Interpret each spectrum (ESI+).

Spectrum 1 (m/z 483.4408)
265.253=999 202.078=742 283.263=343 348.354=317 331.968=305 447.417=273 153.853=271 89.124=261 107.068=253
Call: Best ion formula, uncertain: C30H59O4+. It comes off at 1836 s. CE 25.

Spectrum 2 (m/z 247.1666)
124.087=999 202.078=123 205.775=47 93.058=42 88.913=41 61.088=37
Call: Ion formula C12H19N6+; adduct and structure open. A better scan would help confirm this. Confidence 0.96. It comes off at 1706 s. CE 25.
Peak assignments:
- 124.087: C6H10N3+

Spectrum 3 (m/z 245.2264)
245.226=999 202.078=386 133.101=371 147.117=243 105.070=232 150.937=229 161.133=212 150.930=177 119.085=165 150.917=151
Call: Best ion formula, uncertain: C18H29+. It comes off at 1533 s. CE 25.

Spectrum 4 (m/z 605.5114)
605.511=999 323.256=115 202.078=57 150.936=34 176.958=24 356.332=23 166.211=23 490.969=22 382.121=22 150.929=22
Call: Ion formula C36H70NaO5+; adduct and structure open. Another ion of the same compound would help confirm this. It comes off at 1756 s. CE 25.

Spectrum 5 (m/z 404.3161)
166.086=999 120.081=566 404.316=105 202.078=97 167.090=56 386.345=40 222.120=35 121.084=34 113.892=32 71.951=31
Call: [M+H]+ of C25H41NO3; probably Phe-C16:0, CCCCCCCCCCCCCCCC(=O)NC(Cc1ccccc1)C(=O)O or a near isomer. Likely class: Carboxylic acids and derivatives. Confidence 0.88. It comes off at 1744 s. CE 25.
Peak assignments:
- 120.081: C8H10N+
- 166.086: C9H12NO2+
- 404.316: C25H42NO3+ precursor
Structure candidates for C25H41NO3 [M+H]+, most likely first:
- Phe-C16:0, CCCCCCCCCCCCCCCC(=O)NC(Cc1ccccc1)C(=O)O 88%
- something else 12%

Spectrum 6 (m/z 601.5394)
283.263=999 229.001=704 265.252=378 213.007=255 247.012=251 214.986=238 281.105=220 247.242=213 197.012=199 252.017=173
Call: Best ion formula, uncertain: C36H73O6+. The spectrum may be mixed. It comes off at 1495 s. CE 25.

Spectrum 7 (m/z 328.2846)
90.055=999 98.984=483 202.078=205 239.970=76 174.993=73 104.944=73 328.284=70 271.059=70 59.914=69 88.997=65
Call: [M+H]+ of C19H37NO3; a weak lead is Ala-C16:0, CCCCCCCCCCCCCCCC(=O)NC(C)C(=O)O or something close to it. Confidence 0.59. It comes off at 1629 s. CE 25.
Peak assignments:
- 90.055: C3H8NO2+
- 328.284: C19H38NO3+ precursor
Structure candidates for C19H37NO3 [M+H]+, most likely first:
- Ala-C16:0, CCCCCCCCCCCCCCCC(=O)NC(C)C(=O)O 50%
- something else 50%

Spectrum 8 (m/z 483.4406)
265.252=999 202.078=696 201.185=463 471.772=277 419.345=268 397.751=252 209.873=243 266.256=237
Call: Best ion formula, uncertain: C30H59O4+. It comes off at 1868 s. CE 25.

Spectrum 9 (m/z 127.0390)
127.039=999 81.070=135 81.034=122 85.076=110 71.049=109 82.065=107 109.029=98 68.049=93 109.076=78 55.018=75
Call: Best ion formula, uncertain: C6H7O3+. It comes off at 2362 s. CE 25.

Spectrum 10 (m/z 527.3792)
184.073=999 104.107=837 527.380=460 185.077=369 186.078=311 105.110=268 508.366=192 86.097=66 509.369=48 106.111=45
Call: Low-mass fragments fit 104.107 C5H14NO+, 86.097 C5H12N+. Possible markers: 104.107 (choline). Formula: undetermined. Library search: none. It comes off at 1480 s. CE 25.

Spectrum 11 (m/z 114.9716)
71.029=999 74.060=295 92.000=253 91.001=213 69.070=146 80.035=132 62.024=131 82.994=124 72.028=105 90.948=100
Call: Formula: undetermined. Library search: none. It comes off at 2123 s. CE 25.

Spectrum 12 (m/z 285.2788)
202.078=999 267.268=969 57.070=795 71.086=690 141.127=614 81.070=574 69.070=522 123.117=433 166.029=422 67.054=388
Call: Ion formula C18H37O2+; adduct and structure open. Confidence 0.96. It comes off at 1592 s. CE 25.
Peak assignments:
- 57.070: C4H9+
- 67.054: C5H7+
- 69.070: C5H9+
- 71.086: C5H11+
- 81.070: C6H9+
- 123.117: C9H15+
- 141.127: C9H17O+
- 267.268: C18H35O+ loss of H2O
Structure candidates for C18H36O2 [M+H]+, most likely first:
- stearic acid, CCCCCCCCCCCCCCCCCC(=O)O 23%
- something else 77%

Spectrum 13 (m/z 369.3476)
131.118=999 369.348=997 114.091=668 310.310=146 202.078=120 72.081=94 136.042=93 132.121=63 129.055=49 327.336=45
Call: [M+H]+ of C22H44N2O2; a weak lead is CCCCCCCCCCCCCCCC(=O)NCCCCNC(C)=O or something close to it. This structure is predicted, not taken from a compound database. Likely class: Carboximidic acids and derivatives. Confidence 0.77. It comes off at 1562 s. CE 25.
Peak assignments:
- 72.081: C4H10N+
- 114.091: C6H12NO+
- 131.118: C6H15N2O+
- 310.310: C20H40NO+ loss of C2H5NO
- 327.336: C20H43N2O+ loss of C2H2O
- 369.348: C22H45N2O2+ precursor
Structure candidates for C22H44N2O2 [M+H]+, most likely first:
- CCCCCCCCCCCCCCCC(=O)NCCCCNC(C)=O (in silico) 77%
- something else 23%

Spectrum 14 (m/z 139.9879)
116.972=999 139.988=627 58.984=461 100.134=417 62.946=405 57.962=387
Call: Reads as inorganic or metal-containing ion. Confidence 0.65. It comes off at 1694 s. CE 25.

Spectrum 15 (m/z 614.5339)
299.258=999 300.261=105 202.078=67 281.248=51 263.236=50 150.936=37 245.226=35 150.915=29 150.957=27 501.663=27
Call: C36H72NO6+; most likely C18H34O3 as [2M+NH4]+. No structure assigned. Likely class: Fatty Acyls. Another ion of the same compound would help confirm this. Confidence 0.75. It comes off at 1534 s. CE 25.
Peak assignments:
- 263.236: C18H31O+
- 281.248: C18H33O2+
- 299.258: C18H35O3+

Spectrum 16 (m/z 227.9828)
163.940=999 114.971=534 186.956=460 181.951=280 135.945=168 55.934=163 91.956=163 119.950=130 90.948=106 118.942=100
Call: Reads as inorganic or metal-containing ion. Confidence 0.80. It comes off at 2178 s. CE 25.

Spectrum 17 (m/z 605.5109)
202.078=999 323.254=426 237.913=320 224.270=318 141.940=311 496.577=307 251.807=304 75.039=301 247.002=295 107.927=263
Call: Ion formula C36H70NaO5+; adduct and structure open. Another ion of the same compound would help confirm this. Some main peaks are unassigned, so the spectrum may be mixed. It comes off at 1734 s. CE 25.

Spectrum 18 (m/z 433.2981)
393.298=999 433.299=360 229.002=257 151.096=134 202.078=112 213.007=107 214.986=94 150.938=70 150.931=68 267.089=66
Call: Low-mass fragments fit 151.096 C6H15O4+. Formula: undetermined. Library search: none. It comes off at 1488 s. CE 25.

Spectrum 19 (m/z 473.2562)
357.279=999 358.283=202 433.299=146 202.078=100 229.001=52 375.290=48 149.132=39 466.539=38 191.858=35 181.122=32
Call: Ion formula C24H41O7S+; adduct and structure open. It comes off at 1518 s. CE 25.

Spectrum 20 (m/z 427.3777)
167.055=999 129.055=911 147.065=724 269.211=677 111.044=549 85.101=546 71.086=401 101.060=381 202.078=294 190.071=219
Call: C26H51O4+; most likely C26H50O4 as [M+H]+. No structure assigned. Likely class: Fatty Acyls. Confidence 0.98. It comes off at 1527 s. CE 25.
Peak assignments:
- 71.086: C5H11+
- 85.101: C6H13+
- 101.060: C5H9O2+
- 111.044: C6H7O2+
- 129.055: C6H9O3+
- 147.065: C6H11O4+
- 269.211: C16H29O3+
Structure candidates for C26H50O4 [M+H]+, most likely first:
- bis(8-methylnonyl) hexanedioate, CC(C)CCCCCCCOC(=O)CCCCC(=O)OCCCCCCCC(C)C 13%
- didecyl hexanedioate, CCCCCCCCCCOC(=O)CCCCC(=O)OCCCCCCCCCC 5%
- CC(C)CCCC(C)CCOC(=O)CCCCC(=O)OCCC(C)CCCC(C)C (in silico) 4%
- bis(5-methyl-2-propan-2-ylhexyl) hexanedioate, CC(C)CCC(COC(=O)CCCCC(=O)OCC(CCC(C)C)C(C)C)C(C)C 4%
- bis(2-ethyloctyl) hexanedioate, CCCCCCC(CC)COC(=O)CCCCC(=O)OCC(CC)CCCCCC 4%
- something else 70%

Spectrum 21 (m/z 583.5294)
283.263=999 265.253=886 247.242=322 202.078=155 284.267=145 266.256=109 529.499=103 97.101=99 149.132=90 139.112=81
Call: C36H71O5+; most likely C36H70O5 as [M+H]+. No structure assigned. Confidence 0.81. It comes off at 1680 s. CE 25.
Peak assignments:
- 97.101: C7H13+
- 139.112: C9H15O+
- 149.132: C11H17+
- 247.242: C18H31+
- 265.253: C18H33O+
- 283.263: C18H35O2+
- 529.499: C36H65O2+ loss of 3 H2O
Structure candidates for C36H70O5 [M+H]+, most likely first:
- 12-(12-hydroxyoctadecanoyloxy)octadecanoic acid, CCCCCCC(O)CCCCCCCCCCC(=O)OC(CCCCCC)CCCCCCCCCCC(=O)O 16%
- 12-(7-hydroxyoctadecanoyloxy)octadecanoic acid, CCCCCCCCCCCC(O)CCCCCC(=O)OC(CCCCCC)CCCCCCCCCCC(=O)O 10%
- something else 74%

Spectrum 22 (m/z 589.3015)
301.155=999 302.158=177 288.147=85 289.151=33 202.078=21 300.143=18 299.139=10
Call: [M+H]+ of C33H40N4O6; a weak lead is CCC1=C(C)C(=O)NC1=Cc1[nH]c(Cc2[nH]c(CC3=NC(=O)C(C)=C3CC)c(CCC(=O)O)c2C)c(C)c1CCC(=O)O or something close to it. Likely class: Tetrapyrroles and derivatives. Confidence 0.51. It comes off at 1940 s. CE 25.
Peak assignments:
- 301.155: C17H21N2O3+
Structure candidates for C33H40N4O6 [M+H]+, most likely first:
- CCC1=C(C)C(=Cc2[nH]c(Cc3[nH]c(C=C4NC(=O)C(CC)=C4C)c(C)c3CCC(=O)O)c(CCC(=O)O)c2C)NC1=O 25%
- CCC1=C(C)C(=Cc2[nH]c(Cc3[nH]c(C=C4NC(=O)C(C)=C4CC)c(C)c3CCC(=O)O)c(CCC(=O)O)c2C)NC1=O 20%
- CCC1=C(C)C(=O)N=C1Cc1[nH]c(Cc2[nH]c(CC3=NC(=O)C(C)=C3CC)c(C)c2CCC(=O)O)c(CCC(=O)O)c1C 6%
- CCC1=C(C)C(=O)NC1=Cc1[nH]c(Cc2[nH]c(CC3=NC(=O)C(C)=C3CC)c(CCC(=O)O)c2C)c(C)c1CCC(=O)O 4%
- something else 45%

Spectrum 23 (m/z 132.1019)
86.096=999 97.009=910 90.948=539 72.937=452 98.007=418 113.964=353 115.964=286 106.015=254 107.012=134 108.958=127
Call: C6H14NO2+; most likely C6H13NO2 as [M+H]+. No structure assigned. Some main peaks are unassigned, so the spectrum may be mixed. The spectrum may be mixed. It comes off at 2316 s. CE 25.

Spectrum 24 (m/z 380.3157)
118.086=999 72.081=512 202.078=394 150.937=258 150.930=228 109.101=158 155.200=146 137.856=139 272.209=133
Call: A weak lead: FA 18:2 amide of valine, C23H41NO3, [M+H]+. Confidence 0.57. It comes off at 1674 s. CE 25.
Peak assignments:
- 72.081: C4H10N+
- 109.101: C8H13+
- 118.086: C5H12NO2+

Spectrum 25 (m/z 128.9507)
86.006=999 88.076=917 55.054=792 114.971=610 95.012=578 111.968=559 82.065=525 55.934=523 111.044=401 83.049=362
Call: Formula: undetermined. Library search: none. It comes off at 2189 s. CE 25.

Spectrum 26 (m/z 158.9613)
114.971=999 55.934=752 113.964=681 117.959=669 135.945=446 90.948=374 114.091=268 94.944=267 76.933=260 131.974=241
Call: Reads as inorganic or metal-containing ion. Confidence 0.80. It comes off at 2235 s. CE 25.

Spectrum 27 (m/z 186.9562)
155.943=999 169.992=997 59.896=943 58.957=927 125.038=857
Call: Reads as inorganic or metal-containing ion. Confidence 0.65. It comes off at 1549 s. CE 25.

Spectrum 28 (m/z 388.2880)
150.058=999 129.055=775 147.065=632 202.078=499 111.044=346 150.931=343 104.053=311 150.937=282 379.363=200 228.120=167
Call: Low-mass fragments fit 147.065 C6H11O4+, 129.055 C6H9O3+, 111.044 C6H7O2+. Formula: undetermined. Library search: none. It comes off at 1693 s. CE 25.

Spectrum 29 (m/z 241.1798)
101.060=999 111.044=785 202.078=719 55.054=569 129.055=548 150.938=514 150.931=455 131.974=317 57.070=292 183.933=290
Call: Ion formula C14H25O3+; adduct and structure open. Another ion of the same compound would help confirm this. Some main peaks are unassigned, so the spectrum may be mixed. It comes off at 2255 s. CE 25.

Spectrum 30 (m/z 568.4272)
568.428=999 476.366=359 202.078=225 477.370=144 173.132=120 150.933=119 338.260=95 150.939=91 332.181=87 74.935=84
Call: Low-mass fragments fit 173.132 C13H17+. Formula: undetermined. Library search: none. It comes off at 1876 s. CE 25.

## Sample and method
Organism or sample type: Homo sapiens
Instrument: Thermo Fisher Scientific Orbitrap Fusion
Run details: clinical group: maternal vitamin D sufficient (25-D >45 ng/mL); extract: methanol; material: infant stool; sample source: Infant Stool MS Ionization; chromatography: Reversed phase; Phenomenex Luna C18 (100 mm x 1 mm, 3-micron, 100 angstrom Pore); vitamin d status: High
Study: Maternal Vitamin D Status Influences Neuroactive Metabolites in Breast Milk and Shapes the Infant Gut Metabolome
